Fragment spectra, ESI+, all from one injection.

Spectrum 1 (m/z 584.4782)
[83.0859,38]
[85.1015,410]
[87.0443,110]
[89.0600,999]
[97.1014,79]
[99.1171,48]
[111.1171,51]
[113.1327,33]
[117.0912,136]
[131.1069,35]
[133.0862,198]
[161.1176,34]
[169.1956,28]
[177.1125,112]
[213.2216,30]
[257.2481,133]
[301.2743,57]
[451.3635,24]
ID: By mass alone: 133.0862 C6H13O3+, 117.0912 C6H13O2+, 111.1171 C8H15+, 97.1014 C7H13+, 89.0600 C4H9O2+, 87.0443 C4H7O2+, 85.1015 C6H13+. It comes off at 7.0 min.

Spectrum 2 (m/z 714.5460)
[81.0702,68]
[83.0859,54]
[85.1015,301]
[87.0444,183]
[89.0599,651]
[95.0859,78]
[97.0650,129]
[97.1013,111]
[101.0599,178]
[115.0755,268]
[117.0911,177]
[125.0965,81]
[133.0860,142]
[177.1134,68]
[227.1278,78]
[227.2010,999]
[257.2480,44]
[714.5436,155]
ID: By mass alone: 133.0860 C6H13O3+, 125.0965 C8H13O+, 117.0911 C6H13O2+, 115.0755 C6H11O2+, 101.0599 C5H9O2+, 97.1013 C7H13+, 97.0650 C6H9O+, 95.0859 C7H11+, 89.0599 C4H9O2+, 87.0444 C4H7O2+, 85.1015 C6H13+, 83.0859 C6H11+, 81.0702 C6H9+. It comes off at 7.1 min.

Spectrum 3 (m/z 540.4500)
[83.0859,60] "C6H11+"
[85.1015,643] "C6H13+"
[87.0443,134] "C4H7O2+"
[89.0600,999]
[97.1014,133] "C7H13+"
[99.1171,103] "C7H15+"
[111.1171,108] "C8H15+"
[113.1327,62] "C8H17+"
[117.0912,214] "C6H13O2+"
[131.1070,52] "C7H15O2+"
[133.0862,218]
[169.1954,73] "C12H25+"
[177.1125,82]
[213.2216,67] "C14H29O+"
[221.1387,57]
[257.2480,120] "C16H33O2+"
[301.2743,190]
[523.4215,48] "C28H59O8+ (loss of NH3)"
ID: Tentatively CCCCCCCCCCCCCCOCCOCCOCCOCCOCCOCCOCCO or a related isomer (C28H58O8, [M+NH4]+). Likely class: Organooxygen compounds. (p = 0.52). It comes off at 7.1 min.
Ranked candidates for C28H58O8 [M+NH4]+: CCCCCCCCCCCCCCOCCOCCOCCOCCOCCOCCOCCO (0.16); CCCCCCCCCCCCOCC(C)OCC(C)OCCOCCOCCOCCOCCO (0.06); none of these (0.78)

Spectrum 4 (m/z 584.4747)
[75.9212,27]
[83.0859,61] "C6H11+"
[85.1015,450] "C6H13+"
[87.0443,78] "C4H7O2+"
[89.0599,999] "C4H9O2+"
[97.1014,51] "C7H13+"
[99.1169,80] "C7H15+"
[111.1170,60] "C8H15+"
[113.1326,27]
[117.0912,138] "C6H13O2+"
[131.1072,37]
[133.0862,117] "C6H13O3+"
[161.1179,42] "C8H17O3+"
[169.1950,40]
[177.1124,91] "C8H17O4+"
[257.2469,151]
[301.2744,56] "C18H37O3+"
[540.3695,23]
ID: Tentatively CCCCCCCCOCCOCCOCCOCCOCCOCCOCCOCCOCCCCCC or a related isomer (C30H62O9, [M+NH4]+). Likely class: Organooxygen compounds. (p = 0.52). It comes off at 7.1 min.

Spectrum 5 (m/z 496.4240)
[83.0859,38]
[85.1015,365] "C6H13+"
[87.0443,69] "C4H7O2+"
[87.0807,24]
[89.0600,999]
[97.1014,67] "C7H13+"
[99.1171,41] "C7H15+"
[111.1171,44] "C8H15+"
[113.1327,21]
[117.0912,47] "C6H13O2+"
[131.1070,85] "C7H15O2+"
[133.0862,68]
[169.1954,26]
[177.1125,103]
[235.1544,20]
[257.2480,177] "C16H33O2+"
[301.2744,29]
[479.3955,43] "C26H55O7+ (loss of NH3)"
ID: Tentatively 3,6,9,12,15,18-Hexaoxadotriacontan-1-ol, CCCCCCCCCCCCCCOCCOCCOCCOCCOCCOCCO or a related isomer (C26H54O7, [M+NH4]+). Likely class: Organooxygen compounds. (p = 0.53). It comes off at 7.1 min.
Ranked candidates for C26H54O7 [M+NH4]+: 3,6,9,12,15,18-Hexaoxadotriacontan-1-ol, CCCCCCCCCCCCCCOCCOCCOCCOCCOCCOCCO (0.29); CCCCCCCCCCCCOCCOCCOCCOCCOCC(C)OCC(C)O (in silico) (0.04); none of these (0.67)

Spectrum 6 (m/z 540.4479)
[83.0859,67] "C6H11+"
[85.1015,698] "C6H13+"
[87.0443,130] "C4H7O2+"
[87.0807,65] "C5H11O+"
[89.0600,999]
[97.1015,151] "C7H13+"
[99.1170,89] "C7H15+"
[111.1170,107] "C8H15+"
[113.1327,72] "C8H17+"
[117.0912,241] "C6H13O2+"
[131.1070,58] "C7H15O2+"
[133.0862,225]
[169.1955,77] "C12H25+"
[177.1120,73]
[213.2223,76] "C14H29O+"
[221.1386,47]
[257.2483,121] "C16H33O2+"
[301.2743,248]
ID: Tentatively CCCCCCCCCCCCCCOCCOCCOCCOCCOCCOCCOCCO or a related isomer (C28H58O8, [M+NH4]+). Likely class: Organooxygen compounds. (p = 0.52). It comes off at 7.1 min.
Ranked candidates for C28H58O8 [M+NH4]+: CCCCCCCCCCCCCCOCCOCCOCCOCCOCCOCCOCCO (0.16); CCCCCCCCCCCCOCC(C)OCC(C)OCCOCCOCCOCCOCCO (0.06); none of these (0.78)

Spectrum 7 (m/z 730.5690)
[83.0859,36]
[85.1015,448] "C6H13+"
[87.0444,178] "C4H7O2+"
[89.0600,999] "C4H9O2+"
[97.1014,87] "C7H13+"
[99.1170,47] "C7H15+"
[111.1171,52] "C8H15+"
[113.1326,31]
[117.0912,248] "C6H13O2+"
[129.0912,22]
[131.1070,26]
[133.0862,187] "C6H13O3+"
[161.1176,40] "C8H17O3+"
[169.1956,26]
[177.1126,87] "C8H17O4+"
[213.2214,24]
[257.2480,88] "C16H33O2+"
[301.2746,53] "C18H37O3+"
ID: Tentatively CCCCCCCCCCCCCCCOCCOCCOCCOCCOCCOCCOCCOCCOCCOCCOCCO or a related isomer (C37H76O12, [M+NH4]+). Likely class: Organooxygen compounds. (p = 0.52). It comes off at 7.1 min.
Ranked candidates for C37H76O12 [M+NH4]+: CCCCCCCCCCCCCCCOCCOCCOCCOCCOCCOCCOCCOCCOCCOCCOCCO (0.41); none of these (0.59)

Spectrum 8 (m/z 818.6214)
[83.0858,34]
[85.1015,398] "C6H13+"
[87.0444,184] "C4H7O2+"
[89.0600,999] "C4H9O2+"
[97.1017,71] "C7H13+"
[99.1173,50] "C7H15+"
[111.1172,66] "C8H15+"
[113.1326,38]
[117.0913,297] "C6H13O2+"
[131.0705,36]
[131.1070,34]
[133.0862,247] "C6H13O3+"
[161.1177,48] "C8H17O3+"
[169.1951,36]
[177.1128,107] "C8H17O4+"
[213.2215,37]
[257.2480,100] "C16H33O2+"
[301.2729,63]
ID: C41H88NO14+; most likely C41H84O14 as [M+NH4]+. No structure assigned. (p = 0.82). It comes off at 7.1 min.
Ranked candidates for C41H84O14 [M+NH4]+: CCCCCCCCCCCCCCCOCCOCCOCCOCCOCCOCCOCCOCCOCCOCCOCCOCCOCCO (0.50); none of these (0.50)

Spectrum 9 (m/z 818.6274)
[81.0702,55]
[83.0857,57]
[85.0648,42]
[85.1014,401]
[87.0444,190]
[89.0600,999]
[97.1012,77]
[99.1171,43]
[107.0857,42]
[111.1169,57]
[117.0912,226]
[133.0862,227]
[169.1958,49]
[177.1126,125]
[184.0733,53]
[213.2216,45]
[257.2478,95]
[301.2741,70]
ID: By mass alone: 133.0862 C6H13O3+, 117.0912 C6H13O2+, 111.1169 C8H15+, 97.1012 C7H13+, 89.0600 C4H9O2+, 87.0444 C4H7O2+, 85.1014 C6H13+, 83.0857 C6H11+, 81.0702 C6H9+. It comes off at 7.1 min.

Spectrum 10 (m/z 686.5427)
[83.0859,42] "C6H11+"
[85.1015,501] "C6H13+"
[87.0443,170] "C4H7O2+"
[89.0600,999] "C4H9O2+"
[97.1014,98] "C7H13+"
[99.1170,79] "C7H15+"
[111.1171,68] "C8H15+"
[113.1327,42] "C8H17+"
[117.0912,257] "C6H13O2+"
[131.1069,34]
[133.0862,201] "C6H13O3+"
[161.1178,32]
[169.1954,40] "C12H25+"
[177.1126,105] "C8H17O4+"
[213.2218,33]
[221.1387,26]
[257.2481,108] "C16H33O2+"
[301.2743,80] "C18H37O3+"
ID: Tentatively CCCCCCCCCCCCCCCOCCOCCOCCOCCOCCOCCOCCOCCOCCOCCO or a related isomer (C35H72O11, [M+NH4]+). Likely class: Organooxygen compounds. (p = 0.52). It comes off at 7.2 min.

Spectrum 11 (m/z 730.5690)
[83.0858,53] "C6H11+"
[85.1015,426] "C6H13+"
[87.0443,160] "C4H7O2+"
[89.0599,999] "C4H9O2+"
[97.1016,93] "C7H13+"
[99.1170,53] "C7H15+"
[111.1171,57] "C8H15+"
[113.1327,44] "C8H17+"
[117.0912,227] "C6H13O2+"
[129.0912,37]
[131.0705,29]
[133.0861,226] "C6H13O3+"
[161.1171,48] "C8H17O3+"
[169.1958,50] "C12H25+"
[177.1124,112] "C8H17O4+"
[213.2213,28]
[257.2477,104] "C16H33O2+"
[301.2745,67] "C18H37O3+"
ID: Tentatively CCCCCCCCCCCCCCCOCCOCCOCCOCCOCCOCCOCCOCCOCCOCCOCCO or a related isomer (C37H76O12, [M+NH4]+). Likely class: Organooxygen compounds. (p = 0.52). It comes off at 7.2 min.
Ranked candidates for C37H76O12 [M+NH4]+: CCCCCCCCCCCCCCCOCCOCCOCCOCCOCCOCCOCCOCCOCCOCCOCCO (0.41); none of these (0.59)

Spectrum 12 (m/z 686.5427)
[83.0857,40] "C6H11+"
[85.1015,526] "C6H13+"
[87.0443,158] "C4H7O2+"
[89.0600,999] "C4H9O2+"
[97.1014,112] "C7H13+"
[99.1171,83] "C7H15+"
[111.1170,75] "C8H15+"
[113.1326,54] "C8H17+"
[117.0912,245] "C6H13O2+"
[129.0914,27]
[131.1072,36]
[133.0861,195] "C6H13O3+"
[161.1174,36]
[169.1956,66] "C12H25+"
[177.1122,94] "C8H17O4+"
[213.2211,38]
[257.2479,133] "C16H33O2+"
[301.2744,96] "C18H37O3+"
ID: Tentatively CCCCCCCCCCCCCCCOCCOCCOCCOCCOCCOCCOCCOCCOCCOCCO or a related isomer (C35H72O11, [M+NH4]+). Likely class: Organooxygen compounds. (p = 0.52). It comes off at 7.3 min.

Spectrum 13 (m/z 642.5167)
[83.0859,41] "C6H11+"
[85.1015,468] "C6H13+"
[87.0444,140] "C4H7O2+"
[87.0807,33]
[89.0599,999] "C4H9O2+"
[97.1015,77] "C7H13+"
[99.1170,55] "C7H15+"
[111.1170,51] "C8H15+"
[113.1326,34]
[117.0912,165] "C6H13O2+"
[131.1069,35]
[133.0863,130] "C6H13O3+"
[161.1178,28]
[169.1957,35]
[177.1125,119] "C8H17O4+"
[213.2222,31]
[257.2481,151] "C16H33O2+"
[301.2742,73] "C18H37O3+"
ID: C33H72NO10+; most likely C33H68O10 as [M+NH4]+. No structure assigned. Likely class: Organooxygen compounds. (p = 1.00). It comes off at 7.3 min.
Ranked candidates for C33H68O10 [M+NH4]+: CCCCCCCCCCCCOCCOCCOCCOCCOCCOCCOCCOCCOCCOC(C)C (0.17); none of these (0.83)

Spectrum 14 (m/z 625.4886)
[81.0701,34]
[83.0859,47] "C6H11+"
[85.1015,434] "C6H13+"
[87.0444,132] "C4H7O2+"
[87.0807,37]
[89.0600,999] "C4H9O2+"
[95.0858,26]
[97.1014,77] "C7H13+"
[99.1169,41] "C7H15+"
[109.1016,31]
[111.1172,34]
[113.1325,21]
[117.0911,146] "C6H13O2+"
[131.1070,27]
[133.0860,122] "C6H13O3+"
[177.1124,79] "C8H17O4+"
[257.2482,63] "C16H33O2+"
[437.3425,39]
ID: C33H69O10+; most likely C33H68O10 as [M+H]+. No structure assigned. Likely class: Organooxygen compounds. (p = 0.94). It comes off at 7.3 min.
Ranked candidates for C33H68O10 [M+H]+: CCCCCCCCCCCCOCCOCCOCCOCCOCCOCCOCCOCCOCCOC(C)C (0.30); none of these (0.70)

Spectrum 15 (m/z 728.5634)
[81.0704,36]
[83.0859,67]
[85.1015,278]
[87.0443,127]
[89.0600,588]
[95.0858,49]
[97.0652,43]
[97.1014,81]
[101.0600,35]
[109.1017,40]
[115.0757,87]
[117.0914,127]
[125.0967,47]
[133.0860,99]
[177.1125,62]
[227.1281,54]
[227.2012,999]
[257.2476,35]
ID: Tentative composition C38H79O12+. The selected precursor is its M+1 isotope peak. (p = 0.74). It comes off at 7.3 min.

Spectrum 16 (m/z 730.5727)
[81.0704,54] "C6H9+"
[83.0858,121] "C6H11+"
[85.1015,294] "C6H13+"
[87.0443,273] "C4H7O2+"
[89.0599,999] "C4H9O2+"
[95.0859,44] "C7H11+"
[97.1015,119] "C7H13+"
[99.1168,48] "C7H15+"
[117.0913,149] "C6H13O2+"
[125.0963,64] "C8H13O+"
[129.0910,38]
[133.0861,184] "C6H13O3+"
[177.1123,73] "C8H17O4+"
[227.1284,37]
[227.2010,355] "C14H27O2+"
[228.2048,192]
[229.2072,81]
[285.2796,65] "C18H37O2+"
ID: Tentatively CCCCCCCCCCCCCCCOCCOCCOCCOCCOCCOCCOCCOCCOCCOCCOCCO or a related isomer (C37H76O12, [M+NH4]+). Likely class: Organooxygen compounds. (p = 0.51). It comes off at 7.4 min.
Ranked candidates for C37H76O12 [M+NH4]+: CCCCCCCCCCCCCCCOCCOCCOCCOCCOCCOCCOCCOCCOCCOCCOCCO (0.41); none of these (0.59)

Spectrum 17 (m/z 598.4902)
[83.0858,55] "C6H11+"
[85.1015,696] "C6H13+"
[87.0443,187] "C4H7O2+"
[89.0600,999]
[97.1012,134] "C7H13+"
[99.1170,112] "C7H15+"
[111.1171,99] "C8H15+"
[113.1325,76] "C8H17+"
[117.0911,232] "C6H13O2+"
[131.1065,54] "C7H15O2+"
[133.0860,261]
[169.1958,80] "C12H25+"
[175.1332,58] "C9H19O3+"
[177.1126,79]
[213.2216,80] "C14H29O+"
[221.1387,97]
[257.2478,156] "C16H33O2+"
[301.2745,212] "C18H37O3+"
ID: C31H68NO9+; most likely C31H64O9 as [M+NH4]+. No structure assigned. Likely class: Organooxygen compounds. (p = 1.00). It comes off at 7.4 min.
Ranked candidates for C31H64O9 [M+NH4]+: CCCCCCCCCCCCOCCOCCOCCOCCOCCOCCOCCOCCOC(C)C (0.09); CCCCCCCCCCCCOCC(C)OCC(C)OCC(C)OCCOCCOCCOCCOCCO (0.04); none of these (0.87)

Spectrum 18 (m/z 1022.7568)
[83.0859,39]
[85.1015,372] "C6H13+"
[87.0443,237] "C4H7O2+"
[89.0600,999] "C4H9O2+"
[97.1015,72] "C7H13+"
[99.1171,46] "C7H15+"
[111.1171,49] "C8H15+"
[113.0599,30]
[113.1329,25]
[117.0912,305] "C6H13O2+"
[129.0912,50] "C7H13O2+"
[133.0862,273] "C6H13O3+"
[161.1173,49] "C8H17O3+"
[169.1958,26]
[177.1127,120] "C8H17O4+"
[213.2223,30]
[257.2476,91] "C16H33O2+"
[301.2753,39]
ID: C51H108NO18+; most likely C51H104O18 as [M+NH4]+. No structure assigned. (p = 0.76). It comes off at 7.4 min.

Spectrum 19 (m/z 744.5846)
[83.0858,48] "C6H11+"
[85.1015,495] "C6H13+"
[87.0443,143] "C4H7O2+"
[89.0600,999] "C4H9O2+"
[97.1015,94] "C7H13+"
[99.1170,68] "C7H15+"
[111.1171,68] "C8H15+"
[113.1327,40]
[117.0912,255] "C6H13O2+"
[129.0912,34]
[131.1070,42] "C7H15O2+"
[133.0862,213] "C6H13O3+"
[161.1177,37]
[169.1955,42] "C12H25+"
[177.1125,106] "C8H17O4+"
[213.2218,30]
[257.2481,120] "C16H33O2+"
[301.2745,81] "C18H37O3+"
ID: Tentatively CCCCCCCCCCCCCCCCOCCOCCOCCOCCOCCOCCOCCOCCOCCOCCOCCO or a related isomer (C38H78O12, [M+NH4]+). Likely class: Organooxygen compounds. (p = 0.52). It comes off at 7.4 min.

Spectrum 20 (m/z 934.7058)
[83.0858,42] "C6H11+"
[85.1015,408] "C6H13+"
[87.0443,219] "C4H7O2+"
[89.0600,999] "C4H9O2+"
[97.1015,92] "C7H13+"
[99.1170,49] "C7H15+"
[111.1170,50] "C8H15+"
[113.0599,25]
[113.1326,32]
[117.0912,291] "C6H13O2+"
[129.0913,31]
[131.0704,30]
[133.0862,237] "C6H13O3+"
[161.1175,44] "C8H17O3+"
[169.1955,33]
[177.1125,95] "C8H17O4+"
[257.2480,75] "C16H33O2+"
[301.2746,41] "C18H37O3+"
ID: C47H100NO16+; most likely C47H96O16 as [M+NH4]+. No structure assigned. (p = 0.81). It comes off at 7.4 min.

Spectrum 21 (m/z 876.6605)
[83.0860,70] "C6H11+"
[85.1015,334] "C6H13+"
[87.0443,224] "C4H7O2+"
[89.0600,999] "C4H9O2+"
[97.1015,80] "C7H13+"
[99.1170,29]
[111.1171,56] "C8H15+"
[117.0913,211] "C6H13O2+"
[129.0910,36]
[131.0708,27]
[133.0862,275] "C6H13O3+"
[161.1178,47] "C8H17O3+"
[177.1126,101] "C8H17O4+"
[221.1386,21]
[285.2796,50] "C18H37O2+"
[329.3041,34]
[447.3475,27]
[876.6614,30] "C44H94NO15+ precursor"
ID: Tentatively CCCCCCCCCCCCCCCCOCCOCCOCCOCCOCCOCCOCCOCCOCCOCCOCCOCCOCCOCCO or a related isomer (C44H90O15, [M+NH4]+). Likely class: Organooxygen compounds. (p = 0.52). It comes off at 7.5 min.
Ranked candidates for C44H90O15 [M+NH4]+: CCCCCCCCCCCCCCCCOCCOCCOCCOCCOCCOCCOCCOCCOCCOCCOCCOCCOCCOCCO (0.43); none of these (0.57)

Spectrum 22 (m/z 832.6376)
[83.0859,81] "C6H11+"
[85.0652,23]
[85.1015,354] "C6H13+"
[87.0444,183] "C4H7O2+"
[89.0600,999] "C4H9O2+"
[97.1014,96] "C7H13+"
[99.1171,40]
[111.1171,50] "C8H15+"
[113.0601,24]
[117.0912,230] "C6H13O2+"
[129.0912,31]
[131.1072,22]
[133.0862,282] "C6H13O3+"
[161.1176,47] "C8H17O3+"
[177.1125,102] "C8H17O4+"
[285.2796,61] "C18H37O2+"
[329.3060,32]
[832.6393,33] "C42H90NO14+ precursor"
ID: Tentatively CCCCCCCCCCCCCCCCOCCOCCOCCOCCOCCOCCOCCOCCOCCOCCOCCOCCOCCO or a related isomer (C42H86O14, [M+NH4]+). Likely class: Organooxygen compounds. (p = 0.52). It comes off at 7.5 min.

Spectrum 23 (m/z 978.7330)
[85.1014,471] "C6H13+"
[87.0442,241] "C4H7O2+"
[89.0600,999] "C4H9O2+"
[97.1013,86] "C7H13+"
[99.1172,45] "C7H15+"
[109.0652,46] "C7H9O+"
[115.9742,52]
[115.9825,49]
[117.0913,219] "C6H13O2+"
[133.0863,232] "C6H13O3+"
[175.1336,56] "C9H19O3+"
[177.1119,72] "C8H17O4+"
[179.9241,53]
[246.2178,57]
[257.2478,58] "C16H33O2+"
[432.1402,51]
[490.7427,52]
[543.9138,58]
ID: C49H104NO17+; most likely C49H100O17 as [M+NH4]+. No structure assigned. (p = 0.79). It comes off at 7.5 min.

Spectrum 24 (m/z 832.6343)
[83.0860,82] "C6H11+"
[85.1015,380] "C6H13+"
[87.0443,184] "C4H7O2+"
[89.0600,999] "C4H9O2+"
[95.0856,29]
[97.1016,90] "C7H13+"
[111.1175,36]
[117.0914,172] "C6H13O2+"
[129.0914,36]
[131.0708,29]
[133.0862,250] "C6H13O3+"
[161.1181,46] "C8H17O3+"
[177.1129,101] "C8H17O4+"
[227.2018,47] "C14H27O2+"
[228.2034,35]
[285.2790,59] "C18H37O2+"
[329.3039,37]
[832.6466,26] "C42H90NO14+ precursor"
ID: Tentatively CCCCCCCCCCCCCCCCOCCOCCOCCOCCOCCOCCOCCOCCOCCOCCOCCOCCOCCO or a related isomer (C42H86O14, [M+NH4]+). Likely class: Organooxygen compounds. (p = 0.52). It comes off at 7.5 min.

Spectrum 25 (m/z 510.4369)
[83.0859,128] "C6H11+"
[85.1015,878] "C6H13+"
[87.0444,175] "C4H7O2+"
[87.0808,61] "C5H11O+"
[89.0600,999]
[97.1015,193] "C7H13+"
[99.1171,114] "C7H15+"
[111.1171,122] "C8H15+"
[113.1327,70] "C8H17+"
[117.0912,160] "C6H13O2+"
[133.0861,259]
[169.1959,71] "C12H25+"
[175.1327,50] "C9H19O3+"
[213.2223,55] "C14H29O+"
[257.2481,55] "C16H33O2+"
[301.2745,153]
[435.3699,58] "C24H51O6+ (loss of C3H9NO)"
[493.4136,69]
ID: Tentatively CCCCCCCCCCCCCCCOCCOCCOCCOCCOCCOCCO or a related isomer (C27H56O7, [M+NH4]+). Likely class: Organooxygen compounds. (p = 0.52). It comes off at 7.5 min.

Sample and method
Study organism: Homo sapiens
Mass spectrometer: Q Exactive
Material: surface swab
Extract: ethanol
Setting: house
Dataset: Homechem LCMS data
